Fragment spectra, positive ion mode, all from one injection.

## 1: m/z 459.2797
59.0489[85] = C3H7O+
87.0439[53] = C4H7O2+
89.0595[327] = C4H9O2+
99.0440[19]
103.0388[64] = C4H7O3+
103.0751[38]
107.0700[28]
117.0545[999] = C5H9O3+
122.0715[31]
123.0793[24]
131.0708[22]
133.0859[187] = C6H13O3+
161.0807[55] = C7H13O4+
177.1124[24]
Assignment: [M+H]+ of C20H42O11; best candidate, uncertain: decaethylene glycol, OCCOCCOCCOCCOCCOCCOCCOCCOCCOCCO. tR 6.1 min.
Possible structures for C20H42O11 [M+H]+ (probability): decaethylene glycol, OCCOCCOCCOCCOCCOCCOCCOCCOCCOCCO 0.64; something else 0.36

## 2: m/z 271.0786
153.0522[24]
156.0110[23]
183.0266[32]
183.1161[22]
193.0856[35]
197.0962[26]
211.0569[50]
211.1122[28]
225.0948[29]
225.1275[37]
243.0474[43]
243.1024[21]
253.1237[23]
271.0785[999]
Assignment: Ion formula C10H16NaO7+; adduct and structure open. A better scan would help confirm this. tR 6.2 min.

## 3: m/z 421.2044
122.0712[5]
123.0789[7] = C6H12NaO+
359.1671[9] = C15H28NaO8+ (C2H6O2 lost)
363.1994[5] = C15H32NaO8+ (C2H2O2 lost)
377.1791[10]
421.2029[999] = C17H34NaO10+ precursor
Assignment: Ion formula C17H34NaO10+; adduct and structure open. This ion alone may not settle the call. tR 6.4 min.

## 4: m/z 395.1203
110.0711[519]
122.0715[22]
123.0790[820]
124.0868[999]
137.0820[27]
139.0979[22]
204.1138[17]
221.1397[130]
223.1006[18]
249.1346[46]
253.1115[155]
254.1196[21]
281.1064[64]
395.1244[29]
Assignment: Ranked ion formulas (unconfirmed): C17H23N4O3S2+, score 0.61. Top candidate: [M+H]+ of C17H22N4O3S2. Under C17H23N4O3S2+: fragments: 281.1064 C12H17N4O2S+, 253.1115 C11H17N4OS+, 249.1346 C12H17N4O2+, 124.0868 C6H10N3+, 110.0711 C5H8N3+. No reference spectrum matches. tR 6.4 min.

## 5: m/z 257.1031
186.1026[288] = C11H12N3+ (C2HNO2 lost)
214.0975[266] = C12H12N3O+ (HNCO lost)
257.1033[999] = C13H13N4O2+ precursor
Assignment: [M+H]+ of C13H12N4O2, probably Lumiflavin, Cc1cc2nc3c(O)nc(=O)nc-3n(C)c2cc1C. Class: Pteridines and derivatives. tR 6.4 min.
Possible structures for C13H12N4O2 [M+H]+ (probability): Lumiflavin, Cc1cc2nc3c(O)nc(=O)nc-3n(C)c2cc1C 0.82; something else 0.18

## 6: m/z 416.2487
59.0489[72] = C3H7O+
87.0438[34]
89.0595[281] = C4H9O2+ (piece *CCOCCO)
90.0626[12]
103.0388[47] = C4H7O3+
103.0752[38]
107.0701[16]
117.0545[999] = C5H9O3+
118.0578[42]
131.0704[16]
133.0859[185] = C6H13O3+ (piece *CCOCCOCCO)
161.0808[53] = C7H13O4+
177.1120[22]
416.2430[17]
Assignment: [M+NH4]+ of C17H34O10, probably COC(=O)COCCOCCOCCOCCOCCOCCOCCO. Class: Carboxylic acids and derivatives. tR 6.5 min.
Possible structures for C17H34O10 [M+NH4]+ (probability): COC(=O)COCCOCCOCCOCCOCCOCCOCCO 0.70; O=C(O)CCOCCOCCOCCOCCOCCOCCOCCO 0.04; something else 0.26

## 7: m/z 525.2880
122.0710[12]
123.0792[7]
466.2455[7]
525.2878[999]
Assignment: Best ion formula, uncertain: C22H46NaO12+. A better scan would help confirm this. tR 6.5 min.

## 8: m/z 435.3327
100.1120[85] = C6H14N+
113.1074[64] = C6H13N2+
114.0914[479] = C6H12NO+
182.1541[84] = C11H20NO+
208.1809[63] = C12H22N3+
209.1651[999] = C12H21N2O+
210.1484[331] = C12H20NO2+
210.1676[147]
226.1917[419] = C12H24N3O+
227.1940[59]
322.2491[704] = C18H32N3O2+
323.2528[176]
339.2760[115] = C18H35N4O2+ (C6H8O lost)
435.3335[396] = C24H43N4O3+ precursor
Assignment: Best ion formula, uncertain: C24H43N4O3+. tR 6.7 min.

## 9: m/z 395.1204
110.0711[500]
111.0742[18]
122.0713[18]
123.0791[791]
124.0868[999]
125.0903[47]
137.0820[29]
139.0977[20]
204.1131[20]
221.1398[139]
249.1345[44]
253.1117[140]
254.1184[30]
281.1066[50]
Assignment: Ranked ion formulas (unconfirmed): C17H23N4O3S2+, score 0.53. Top candidate: [M+H]+ of C17H22N4O3S2. Under C17H23N4O3S2+: peaks explained: 281.1066 C12H17N4O2S+, 253.1117 C11H17N4OS+, 249.1345 C12H17N4O2+, 124.0868 C6H10N3+, 110.0711 C5H8N3+. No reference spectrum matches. tR 6.7 min.

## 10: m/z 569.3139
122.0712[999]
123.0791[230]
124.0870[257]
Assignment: Ion formula C24H50NaO13+; adduct and structure open. This ion alone may not settle the call. tR 6.9 min.

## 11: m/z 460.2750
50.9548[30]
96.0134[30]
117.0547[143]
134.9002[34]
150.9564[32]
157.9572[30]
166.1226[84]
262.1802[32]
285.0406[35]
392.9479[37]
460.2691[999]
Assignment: Small ions: 166.1226 C10H16NO+, 117.0547 C5H9O3+. Formula: undetermined. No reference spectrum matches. tR 6.9 min.

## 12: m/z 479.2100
122.0712[11]
123.0794[9]
281.1076[5]
377.1758[8]
407.2259[10]
421.1346[14]
421.1560[17]
421.2045[429] = C17H34NaO10+ (C2H2O2 lost)
422.2080[72]
479.2089[999] = C19H36NaO12+ precursor
Assignment: [M+Na]+ of C19H36O12; best candidate, uncertain: COC(=O)COCCOCCOCCOCCOCCOCCOCCOCC(=O)O. tR 7.1 min.
Possible structures for C19H36O12 [M+Na]+ (probability): COC(=O)COCCOCCOCCOCCOCCOCCOCCOCC(=O)O 0.66; something else 0.34

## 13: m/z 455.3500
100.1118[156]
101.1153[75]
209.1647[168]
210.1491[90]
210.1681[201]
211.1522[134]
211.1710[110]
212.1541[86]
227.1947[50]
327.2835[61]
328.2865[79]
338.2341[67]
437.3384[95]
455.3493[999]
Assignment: Best ion formula, uncertain: C24H45N4O4+. The selected precursor is its M+2 isotope peak. tR 7.2 min.

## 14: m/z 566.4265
114.0928[540]
209.1646[870] = C12H21N2O+
210.1680[257]
226.1910[310] = C12H24N3O+
228.1591[545] = C12H22NO3+
322.2478[959] = C18H32N3O2+
323.2527[447]
339.2750[271] = C18H35N4O2+
341.2413[302] = C16H31N5O3+•
435.3322[450] = C24H43N4O3+
436.3355[409]
509.2563[415]
549.4196[449]
566.4268[999] = C30H56N5O5+ precursor
Assignment: Best ion formula, uncertain: C30H56N5O5+. tR 7.2 min.
Possible structures for C30H55N5O5 [M+H]+ (probability): O=C1CCCCCNC(=O)CCCCCNC(=O)CCCCCNC(=O)CCCCCNC(=O)CCCCCN1 0.11; N#CCCCCCNC(=O)CCCCCNC(=O)CCCCCNC(=O)CCCCCNC(=O)CCCCCO (in silico) 0.07; something else 0.82

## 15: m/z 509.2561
122.0709[999]
123.0797[477] = C8H11O+
451.2607[432]
465.2402[315]
Assignment: [M+Na]+ of C21H42O12; best candidate, uncertain: COC(=O)COCCOCCOCCOCCOCCOCCOCCOCCOCCO. Class: Carboxylic acids and derivatives. This ion alone may not settle the call. tR 7.3 min.

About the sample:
Source given for the study: environmental samples
MS platform: Q Exactive
Preparation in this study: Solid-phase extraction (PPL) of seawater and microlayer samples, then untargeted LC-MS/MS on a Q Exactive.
Material: total organic matter
Setting: seaspray mesocosm
Extract: solid-phase extraction (PPL)
Title: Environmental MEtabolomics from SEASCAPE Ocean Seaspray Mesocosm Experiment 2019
